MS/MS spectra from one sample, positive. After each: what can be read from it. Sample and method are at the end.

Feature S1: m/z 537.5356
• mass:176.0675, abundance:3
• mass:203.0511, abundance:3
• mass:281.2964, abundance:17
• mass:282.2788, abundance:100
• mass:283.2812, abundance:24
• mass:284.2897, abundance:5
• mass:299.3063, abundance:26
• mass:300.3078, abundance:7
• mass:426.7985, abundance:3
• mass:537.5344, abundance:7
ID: [M+H]+ of C34H68N2O2; a weak lead is N-[2-(hexadecanoylamino)ethyl]hexadecanamide, CCCCCCCCCCCCCCCC(=O)NCCNC(=O)CCCCCCCCCCCCCCC or something close to it. Likely class: Fatty Acyls. A better scan would help confirm this. Elutes at 715 s.
Structure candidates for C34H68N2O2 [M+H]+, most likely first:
  N-[2-(hexadecanoylamino)ethyl]hexadecanamide, CCCCCCCCCCCCCCCC(=O)NCCNC(=O)CCCCCCCCCCCCCCC 0.60
  none of these 0.40
Peak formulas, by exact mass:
  281.2964 = C18H37N2+
  282.2788 = C18H36NO+
  299.3063 = C18H39N2O+
  537.5344 = precursor

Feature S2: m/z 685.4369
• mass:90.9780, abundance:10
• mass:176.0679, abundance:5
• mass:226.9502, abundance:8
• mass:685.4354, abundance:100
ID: Reads as siloxane background ion. A better scan would help confirm this. Elutes at 735 s.

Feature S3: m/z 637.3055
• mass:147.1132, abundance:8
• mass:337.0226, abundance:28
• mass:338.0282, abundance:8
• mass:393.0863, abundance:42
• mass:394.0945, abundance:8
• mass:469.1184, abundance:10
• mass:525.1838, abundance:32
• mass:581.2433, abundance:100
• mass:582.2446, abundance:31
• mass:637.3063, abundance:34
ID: Tentative composition C33H51O8P2+. Elutes at 527 s.
Structure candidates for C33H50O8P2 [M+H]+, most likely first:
  CC(C)(C)c1ccc(OP2(=O)OCC3(CO2)COP(=O)(Oc2ccc(C(C)(C)C)cc2C(C)(C)C)OC3)c(C(C)(C)C)c1 0.47
  none of these 0.53
Peak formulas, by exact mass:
  337.0226 = C11H15O8P2+
  393.0863 = C15H23O8P2+
  469.1184 = C21H27O8P2+ (loss of C12H24)
  581.2433 = C29H43O8P2+ (loss of C4H8)
  637.3063 = precursor

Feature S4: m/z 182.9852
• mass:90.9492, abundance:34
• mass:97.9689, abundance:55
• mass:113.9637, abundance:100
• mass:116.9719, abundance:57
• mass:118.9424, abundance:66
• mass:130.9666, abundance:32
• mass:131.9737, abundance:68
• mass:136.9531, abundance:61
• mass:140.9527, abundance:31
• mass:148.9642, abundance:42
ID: Reads as inorganic or metal-containing ion. Elutes at 801 s.

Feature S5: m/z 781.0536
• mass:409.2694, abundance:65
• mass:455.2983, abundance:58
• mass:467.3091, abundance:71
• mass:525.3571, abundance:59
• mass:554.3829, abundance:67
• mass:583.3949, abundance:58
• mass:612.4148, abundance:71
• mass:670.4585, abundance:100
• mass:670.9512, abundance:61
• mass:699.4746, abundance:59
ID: Tentative composition C34H21O22+. Some main peaks are unassigned, so the spectrum may be mixed. Elutes at 668 s.

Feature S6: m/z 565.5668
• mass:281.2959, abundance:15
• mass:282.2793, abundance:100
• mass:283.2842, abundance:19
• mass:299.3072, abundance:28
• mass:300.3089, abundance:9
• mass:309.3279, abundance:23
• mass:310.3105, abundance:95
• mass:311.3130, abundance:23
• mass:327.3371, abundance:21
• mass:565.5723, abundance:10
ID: Likely N-[2-(hexadecanoylamino)ethyl]octadecanamide, CCCCCCCCCCCCCCCCCC(=O)NCCNC(=O)CCCCCCCCCCCCCCC or a close isomer (C36H72N2O2, [M+H]+). Likely class: Fatty Acyls. Elutes at 786 s.
Structure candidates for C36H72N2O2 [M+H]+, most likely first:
  N-[2-(hexadecanoylamino)ethyl]octadecanamide, CCCCCCCCCCCCCCCCCC(=O)NCCNC(=O)CCCCCCCCCCCCCCC 0.73
  none of these 0.27
Peak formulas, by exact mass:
  281.2959 = C18H37N2+
  282.2793 = C18H36NO+
  299.3072 = C18H39N2O+
  309.3279 = C20H41N2+
  310.3105 = C20H40NO+
  327.3371 = C20H43N2O+
  565.5723 = precursor

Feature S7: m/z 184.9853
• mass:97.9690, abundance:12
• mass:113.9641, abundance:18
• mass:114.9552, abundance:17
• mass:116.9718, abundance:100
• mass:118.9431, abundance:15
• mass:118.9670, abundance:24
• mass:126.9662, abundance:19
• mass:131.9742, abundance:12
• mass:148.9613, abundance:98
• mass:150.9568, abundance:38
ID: Reads as inorganic or metal-containing ion. Elutes at 796 s.

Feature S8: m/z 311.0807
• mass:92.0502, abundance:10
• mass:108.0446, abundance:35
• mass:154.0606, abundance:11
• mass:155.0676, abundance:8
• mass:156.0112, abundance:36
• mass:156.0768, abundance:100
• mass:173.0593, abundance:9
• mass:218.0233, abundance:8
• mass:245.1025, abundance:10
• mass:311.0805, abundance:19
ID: Likely Sulfadimethoxine, COc1cc(NS(=O)(=O)c2ccc(N)cc2)nc(OC)n1 (C12H14N4O4S, [M+H]+). Likely class: Benzene and substituted derivatives. Elutes at 261 s.
Structure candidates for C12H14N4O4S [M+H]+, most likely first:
  Sulfadimethoxine, COc1cc(NS(=O)(=O)c2ccc(N)cc2)nc(OC)n1 0.79
  sulphamoprine, COc1cc(OC)nc(NS(=O)(=O)c2ccc(N)cc2)n1 0.09
  Sulfadoxine, COc1ncnc(NS(=O)(=O)c2ccc(N)cc2)c1OC 0.05
  none of these 0.07
Peak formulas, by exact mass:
  92.0502 = C6H6N+
  108.0446 = C6H6NO+
  154.0606 = C6H8N3O2+ (loss of C6H7NO2S)
  156.0112 = C6H6NO2S+ (loss of C6H9N3O2)
  156.0768 = C6H10N3O2+ (loss of C6H5NO2S)
  218.0233 = C6H8N3O4S+ (loss of C6H7N)
  245.1025 = C12H13N4O2+ (loss of H2O2S)
  311.0805 = precursor

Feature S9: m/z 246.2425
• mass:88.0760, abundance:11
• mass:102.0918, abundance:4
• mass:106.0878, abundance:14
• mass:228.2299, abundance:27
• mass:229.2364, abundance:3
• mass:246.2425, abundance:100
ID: Composition C14H32NO2+; not identified further. A better scan would help confirm this. Elutes at 303 s.

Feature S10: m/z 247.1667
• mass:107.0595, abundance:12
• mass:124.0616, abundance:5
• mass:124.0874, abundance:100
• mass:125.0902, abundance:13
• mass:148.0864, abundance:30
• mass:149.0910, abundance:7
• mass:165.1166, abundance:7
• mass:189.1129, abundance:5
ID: Tentative composition C12H19N6+. Elutes at 789 s.
Peak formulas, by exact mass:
  107.0595 = C6H7N2+ (loss of C6H12N4)
  124.0874 = C6H10N3+ (loss of C6H9N3)
  148.0864 = C8H10N3+ (loss of C4H9N3)
  189.1129 = C10H13N4+ (loss of C2H6N2)

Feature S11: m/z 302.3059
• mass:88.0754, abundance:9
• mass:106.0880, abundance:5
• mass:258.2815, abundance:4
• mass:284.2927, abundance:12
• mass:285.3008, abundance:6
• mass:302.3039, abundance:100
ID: Composition C18H40NO2+; not identified further. A better scan would help confirm this. Elutes at 386 s.

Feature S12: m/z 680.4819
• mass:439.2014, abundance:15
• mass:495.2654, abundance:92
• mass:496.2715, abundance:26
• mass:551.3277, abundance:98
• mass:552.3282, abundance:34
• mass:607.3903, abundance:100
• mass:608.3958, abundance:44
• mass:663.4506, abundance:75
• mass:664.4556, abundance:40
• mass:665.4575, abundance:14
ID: Likely Tris(2,4-di-tert-butylphenyl)phosphate, CC(C)(C)c1ccc(OP(=O)(Oc2ccc(C(C)(C)C)cc2C(C)(C)C)Oc2ccc(C(C)(C)C)cc2C(C)(C)C)c(C(C)(C)C)c1 (C42H63O4P, [M+NH4]+). Likely class: Organic phosphoric acids and derivatives. Elutes at 706 s.
Structure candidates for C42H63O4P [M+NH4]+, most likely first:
  Tris(2,4-di-tert-butylphenyl)phosphate, CC(C)(C)c1ccc(OP(=O)(Oc2ccc(C(C)(C)C)cc2C(C)(C)C)Oc2ccc(C(C)(C)C)cc2C(C)(C)C)c(C(C)(C)C)c1 0.80
  none of these 0.20
Peak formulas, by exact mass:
  439.2014 = C26H32O4P+
  495.2654 = C30H40O4P+ (loss of C12H27N)
  551.3277 = C34H48O4P+ (loss of C8H19N)
  607.3903 = C38H56O4P+ (loss of C4H11N)
  663.4506 = C42H64O4P+ (loss of NH3)

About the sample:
Instrument: maXis
Run type: blank
Method: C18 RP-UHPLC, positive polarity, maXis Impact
Study: GFOP - Food - Plate18 fermentedLQ
Keywords: Global FoodOmics, GFOP, food, fermented, liquid, beverage
